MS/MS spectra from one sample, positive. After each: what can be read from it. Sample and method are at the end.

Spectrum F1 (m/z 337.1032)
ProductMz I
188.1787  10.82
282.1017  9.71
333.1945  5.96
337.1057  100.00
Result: Tentative composition C20H17O5+. This scan alone may not settle the call. tR 1.8 min.

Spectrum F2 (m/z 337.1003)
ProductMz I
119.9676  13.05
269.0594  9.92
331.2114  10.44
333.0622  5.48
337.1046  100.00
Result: Tentative composition C18H18NaO5+. Another ion of the same compound would help confirm this. tR 1.9 min.

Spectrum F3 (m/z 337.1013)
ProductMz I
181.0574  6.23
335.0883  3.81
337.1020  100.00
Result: Ion formula C18H18NaO5+; adduct and structure open. Another ion of the same compound would help confirm this. tR 1.9 min.

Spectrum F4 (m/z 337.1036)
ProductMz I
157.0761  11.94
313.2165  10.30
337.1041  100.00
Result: Tentative composition C18H18NaO5+. Another ion of the same compound would help confirm this. tR 1.9 min.

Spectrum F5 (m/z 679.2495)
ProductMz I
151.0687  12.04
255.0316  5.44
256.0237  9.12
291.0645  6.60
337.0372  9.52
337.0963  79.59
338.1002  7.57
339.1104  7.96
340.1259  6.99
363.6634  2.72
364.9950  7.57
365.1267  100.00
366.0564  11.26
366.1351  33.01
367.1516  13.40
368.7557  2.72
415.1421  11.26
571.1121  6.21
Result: Tentative composition C35H35N8O5S+. This scan alone may not settle the call. tR 1.9 min.
Structure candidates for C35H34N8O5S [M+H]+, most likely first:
- [C-]#[N+]C(=Cc1cc2c(s1)-c1ccc(N(C)CCOC(=O)NCc3ccc(COc4nc(N)nc5nc[nH]c45)cc3)cc1C2(C)C)C(=O)OC: 0.19
- COC(=O)C(C#N)=Cc1cc2c(s1)-c1ccc(N(C)CCOC(=O)NCc3ccc(COc4nc(N)nc5nc[nH]c45)cc3)cc1C2(C)C: 0.06
- other: 0.75

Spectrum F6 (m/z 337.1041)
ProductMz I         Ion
169.0508  7.28      C8H9O4+ (loss of C10H9NaO)
281.1503  5.85
337.1043  100.00    precursor
Result: [M+Na]+ of C18H18O5, probably Diethylene glycol dibenzoate, O=C(OCCOCCOC(=O)c1ccccc1)c1ccccc1. Another ion of the same compound would help confirm this. tR 1.9 min.

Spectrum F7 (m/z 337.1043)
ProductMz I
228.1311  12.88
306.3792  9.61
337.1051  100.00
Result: Tentative composition C18H18NaO5+. This scan alone may not settle the call. tR 2.0 min.

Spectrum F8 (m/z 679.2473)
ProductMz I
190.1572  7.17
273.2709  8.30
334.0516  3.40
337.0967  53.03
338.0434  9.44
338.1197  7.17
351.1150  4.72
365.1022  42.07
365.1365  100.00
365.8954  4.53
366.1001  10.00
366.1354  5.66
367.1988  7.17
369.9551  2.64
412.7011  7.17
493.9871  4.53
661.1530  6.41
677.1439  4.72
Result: Tentative composition C35H35N8O5S+. This scan alone may not settle the call. tR 2.0 min.
Structure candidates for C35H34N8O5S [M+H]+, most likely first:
- [C-]#[N+]C(=Cc1cc2c(s1)-c1ccc(N(C)CCOC(=O)NCc3ccc(COc4nc(N)nc5nc[nH]c45)cc3)cc1C2(C)C)C(=O)OC: 0.21
- COC(=O)C(C#N)=Cc1cc2c(s1)-c1ccc(N(C)CCOC(=O)NCc3ccc(COc4nc(N)nc5nc[nH]c45)cc3)cc1C2(C)C: 0.06
- other: 0.73

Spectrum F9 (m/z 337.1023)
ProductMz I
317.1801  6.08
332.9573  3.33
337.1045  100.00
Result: Ion formula C18H18NaO5+; adduct and structure open. Another ion of the same compound would help confirm this. tR 2.0 min.

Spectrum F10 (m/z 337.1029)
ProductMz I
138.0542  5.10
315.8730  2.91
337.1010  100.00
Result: Tentative composition C18H18NaO5+. This scan alone may not settle the call. tR 2.1 min.

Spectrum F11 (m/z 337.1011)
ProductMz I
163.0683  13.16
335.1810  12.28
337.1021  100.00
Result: Ion formula C18H18NaO5+; adduct and structure open. Another ion of the same compound would help confirm this. tR 2.1 min.

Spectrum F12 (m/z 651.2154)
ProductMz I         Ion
172.1405  4.01
199.0130  6.77
263.1308  4.56      C15H19O4+
305.0147  4.56
313.1185  7.18      C20H18NaO2+
321.9284  9.81
333.0844  7.04      C13H17O10+
333.4046  3.18
336.9794  5.94
337.0351  16.03
337.1045  100.00
338.0695  3.73
338.1032  20.17
419.1268  4.14
446.1700  3.59
491.1146  6.77      C28H20NaO7+ (loss of C8H16O3)
557.1066  6.77
Result: Tentative composition C36H36NaO10+. tR 2.1 min.

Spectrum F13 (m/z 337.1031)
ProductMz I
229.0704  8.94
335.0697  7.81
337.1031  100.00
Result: Ion formula C18H18NaO5+; adduct and structure open. Another ion of the same compound would help confirm this. tR 2.1 min.

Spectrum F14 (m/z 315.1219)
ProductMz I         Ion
149.0294  13.98
149.0601  100.00    C9H9O2+ (loss of C9H10O3)
150.0338  11.16
150.0621  5.37
175.0568  5.37
217.1357  6.78
219.0410  4.94
225.1510  8.62
268.1239  4.66
300.1627  5.37
311.1373  8.19
313.2057  6.49
Result: Likely Diethylene glycol dibenzoate, O=C(OCCOCCOC(=O)c1ccccc1)c1ccccc1 or a close isomer (C18H18O5, [M+H]+). This scan alone may not settle the call. tR 2.1 min.
Structure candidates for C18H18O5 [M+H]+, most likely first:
- Diethylene glycol dibenzoate, O=C(OCCOCCOC(=O)c1ccccc1)c1ccccc1: 0.47
- O=C(OCCOCCO)c1ccc(C(=O)c2ccccc2)cc1 (in silico): 0.07
- other: 0.46

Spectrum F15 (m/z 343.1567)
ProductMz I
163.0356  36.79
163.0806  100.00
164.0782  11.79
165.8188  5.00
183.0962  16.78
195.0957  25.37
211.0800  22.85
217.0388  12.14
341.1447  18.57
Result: Tentative composition C20H23O5+. This scan alone may not settle the call. Some main peaks are unassigned, so the spectrum may be mixed. tR 2.1 min.

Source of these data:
Organism or sample type: Homo sapiens
Mass spectrometer: maXis
Method: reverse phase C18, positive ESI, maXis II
Treatment: decomposition of donor body outdoors
Material: skin swab
Clinical group: deceased
Extract: 80% methanol
Dataset: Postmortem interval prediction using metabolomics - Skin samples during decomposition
